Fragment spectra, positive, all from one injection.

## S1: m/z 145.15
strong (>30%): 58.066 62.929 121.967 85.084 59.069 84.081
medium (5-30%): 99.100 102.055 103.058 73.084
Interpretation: No annotation. Observed at 9.5 min.

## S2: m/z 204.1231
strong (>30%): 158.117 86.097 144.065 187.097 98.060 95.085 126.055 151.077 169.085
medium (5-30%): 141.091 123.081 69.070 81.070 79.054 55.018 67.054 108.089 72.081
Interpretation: Fragments with one fitting formula: 158.117 C8H16NO2+, 141.091 C8H13O2+, 98.060 C5H8NO+, 95.085 C7H11+, 86.097 C5H12N+, 81.070 C6H9+, 72.081 C4H10N+, 69.070 C5H9+, 67.054 C5H7+, 55.018 C3H3O+. Often a marker: 86.097 (leucine or isoleucine immonium); isomers are possible. Observed at 4.6 min.

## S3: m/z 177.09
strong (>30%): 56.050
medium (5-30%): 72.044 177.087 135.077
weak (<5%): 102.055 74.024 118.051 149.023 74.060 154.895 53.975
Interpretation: Fragments with one fitting formula: 56.050 C3H6N+. Observed at 10.9 min.

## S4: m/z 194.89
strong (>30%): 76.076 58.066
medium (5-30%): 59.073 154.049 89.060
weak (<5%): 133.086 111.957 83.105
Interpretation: No confident match or formula. Observed at 9.9 min.

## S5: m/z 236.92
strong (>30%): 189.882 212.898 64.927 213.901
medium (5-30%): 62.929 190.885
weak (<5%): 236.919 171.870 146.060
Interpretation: Reads as inorganic or metal-containing ion. Observed at 10.7 min.

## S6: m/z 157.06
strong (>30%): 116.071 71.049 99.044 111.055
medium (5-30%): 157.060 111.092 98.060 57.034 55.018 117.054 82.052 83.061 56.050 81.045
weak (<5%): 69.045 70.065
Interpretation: Fragments with one fitting formula: 111.055 C5H7N2O+, 99.044 C5H7O2+, 98.060 C5H8NO+, 83.061 C4H7N2+, 81.045 C4H5N2+, 71.049 C4H7O+, 57.034 C3H5O+, 56.050 C3H6N+, 55.018 C3H3O+. Observed at 7.3 min.

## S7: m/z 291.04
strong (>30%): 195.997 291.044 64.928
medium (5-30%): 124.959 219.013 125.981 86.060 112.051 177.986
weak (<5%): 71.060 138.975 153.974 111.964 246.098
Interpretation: Fragments with one fitting formula: 112.051 C4H6N3O+, 86.060 C4H8NO+. Observed at 8.7 min.

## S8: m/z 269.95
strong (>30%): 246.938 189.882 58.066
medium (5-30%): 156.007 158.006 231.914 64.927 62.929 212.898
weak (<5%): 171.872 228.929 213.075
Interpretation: Reads as inorganic or metal-containing ion. Observed at 9.8 min.

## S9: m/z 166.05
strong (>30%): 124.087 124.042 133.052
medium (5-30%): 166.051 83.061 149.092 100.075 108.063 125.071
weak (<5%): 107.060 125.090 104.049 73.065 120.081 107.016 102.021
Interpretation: Fragments with one fitting formula: 100.075 C5H10NO+. Observed at 5.6 min.

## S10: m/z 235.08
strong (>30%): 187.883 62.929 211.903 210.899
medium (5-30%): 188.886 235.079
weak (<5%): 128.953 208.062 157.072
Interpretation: Reads as inorganic or metal-containing ion. Observed at 11.7 min.

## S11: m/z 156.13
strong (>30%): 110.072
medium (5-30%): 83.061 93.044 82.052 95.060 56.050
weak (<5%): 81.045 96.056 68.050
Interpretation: Unassigned. Observed at 12.1 min.

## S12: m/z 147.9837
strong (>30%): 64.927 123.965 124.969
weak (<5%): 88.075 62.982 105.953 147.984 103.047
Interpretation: Reads as inorganic or metal-containing ion. Observed at 4.9 min.

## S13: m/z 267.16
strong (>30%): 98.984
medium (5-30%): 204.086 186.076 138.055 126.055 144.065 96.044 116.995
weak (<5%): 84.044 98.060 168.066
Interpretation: Unassigned. Observed at 10.6 min.

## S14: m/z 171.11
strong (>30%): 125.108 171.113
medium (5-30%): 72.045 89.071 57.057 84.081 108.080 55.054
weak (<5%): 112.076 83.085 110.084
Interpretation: Fragments with one fitting formula: 89.071 C3H9N2O+. Observed at 2.2 min.

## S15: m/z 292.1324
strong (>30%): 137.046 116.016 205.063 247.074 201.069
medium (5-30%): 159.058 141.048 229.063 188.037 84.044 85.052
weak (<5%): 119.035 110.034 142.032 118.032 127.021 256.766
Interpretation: Fragments with one fitting formula: 84.044 C4H6NO+. Observed at 8.3 min.

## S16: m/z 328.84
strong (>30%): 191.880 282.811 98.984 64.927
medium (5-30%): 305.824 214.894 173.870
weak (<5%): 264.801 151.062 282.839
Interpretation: Reads as inorganic or metal-containing ion. Observed at 8.3 min.

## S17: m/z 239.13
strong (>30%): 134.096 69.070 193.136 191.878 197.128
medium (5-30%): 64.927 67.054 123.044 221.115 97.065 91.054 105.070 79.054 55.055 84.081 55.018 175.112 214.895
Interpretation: Fragments with one fitting formula: 134.096 C9H12N+, 105.070 C8H9+, 91.054 C7H7+, 84.081 C5H10N+, 79.054 C6H7+, 69.070 C5H9+, 67.054 C5H7+, 55.055 C4H7+, 55.018 C3H3O+. Often a marker: 91.054 (benzyl or tropylium), 84.081 (lysine or pipecolate immonium); isomers are possible. Observed at 4.5 min.

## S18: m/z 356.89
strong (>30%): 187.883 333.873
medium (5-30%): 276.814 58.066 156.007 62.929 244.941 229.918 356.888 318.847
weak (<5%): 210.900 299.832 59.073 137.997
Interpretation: Reads as inorganic or metal-containing ion. Observed at 9.7 min.

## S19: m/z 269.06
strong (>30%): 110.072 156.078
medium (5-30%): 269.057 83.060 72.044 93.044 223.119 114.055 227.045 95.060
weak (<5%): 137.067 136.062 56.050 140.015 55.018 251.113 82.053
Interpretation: Fragments with one fitting formula: 114.055 C5H8NO2+, 95.060 C5H7N2+, 93.044 C5H5N2+, 83.060 C4H7N2+, 72.044 C3H6NO+. Observed at 8.4 min.

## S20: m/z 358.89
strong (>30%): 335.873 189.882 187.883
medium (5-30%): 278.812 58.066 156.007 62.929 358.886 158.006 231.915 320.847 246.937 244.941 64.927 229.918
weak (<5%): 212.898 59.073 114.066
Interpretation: Reads as inorganic or metal-containing ion. Observed at 9.7 min.

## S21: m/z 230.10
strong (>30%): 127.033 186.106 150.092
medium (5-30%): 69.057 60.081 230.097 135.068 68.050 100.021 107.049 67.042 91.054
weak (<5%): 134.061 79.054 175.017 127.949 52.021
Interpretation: Fragments with one fitting formula: 107.049 C7H7O+, 91.054 C7H7+, 68.050 C4H6N+, 60.081 C3H10N+. Observed at 12.5 min.

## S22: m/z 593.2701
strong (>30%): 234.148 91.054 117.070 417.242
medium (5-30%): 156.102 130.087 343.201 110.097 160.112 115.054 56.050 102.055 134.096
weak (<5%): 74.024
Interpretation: Fragments with one fitting formula: 160.112 C11H14N+, 156.102 C8H14NO2+, 134.096 C9H12N+, 130.087 C6H12NO2+, 117.070 C9H9+, 115.054 C9H7+, 110.097 C7H12N+, 102.055 C4H8NO2+, 91.054 C7H7+, 56.050 C3H6N+. Often a marker: 91.054 (benzyl or tropylium); isomers are possible. Observed at 3.9 min.

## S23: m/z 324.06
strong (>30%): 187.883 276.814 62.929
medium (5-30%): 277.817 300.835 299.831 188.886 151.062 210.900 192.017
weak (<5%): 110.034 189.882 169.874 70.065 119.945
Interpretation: Reads as inorganic or metal-containing ion. Observed at 7.7 min.

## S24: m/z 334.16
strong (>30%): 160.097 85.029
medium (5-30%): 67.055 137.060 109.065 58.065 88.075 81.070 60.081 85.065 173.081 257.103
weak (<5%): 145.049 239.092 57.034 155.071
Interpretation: Fragments with one fitting formula: 173.081 C8H13O4+, 160.097 C7H14NO3+, 109.065 C7H9O+, 88.075 C4H10NO+, 85.065 C5H9O+, 85.029 C4H5O2+, 81.070 C6H9+, 67.055 C5H7+, 60.081 C3H10N+, 58.065 C3H8N+. Often a marker: 85.029 (the acylcarnitine marker); isomers are possible. Observed at 10.5 min.

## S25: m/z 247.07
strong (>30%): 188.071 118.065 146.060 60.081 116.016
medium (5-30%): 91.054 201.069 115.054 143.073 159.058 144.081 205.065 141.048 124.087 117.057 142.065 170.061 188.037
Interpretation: Fragments with one fitting formula: 144.081 C10H10N+, 142.065 C10H8N+, 118.065 C8H8N+, 115.054 C9H7+, 91.054 C7H7+, 60.081 C3H10N+. Often a marker: 91.054 (benzyl or tropylium); isomers are possible. Observed at 8.2 min.

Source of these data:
Sample origin: Homo sapiens
Acquired on: Q Exactive
Study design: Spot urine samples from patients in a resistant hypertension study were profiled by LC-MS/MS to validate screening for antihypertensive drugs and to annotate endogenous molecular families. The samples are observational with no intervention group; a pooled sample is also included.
This injection: material: urine; clinical group: resistant hypertension patients; smoking: NonSmoker; method: pHILIC, Q Exactive, positive mode MS/MS; extract: chloroform/methanol/water (1:3:1)
Data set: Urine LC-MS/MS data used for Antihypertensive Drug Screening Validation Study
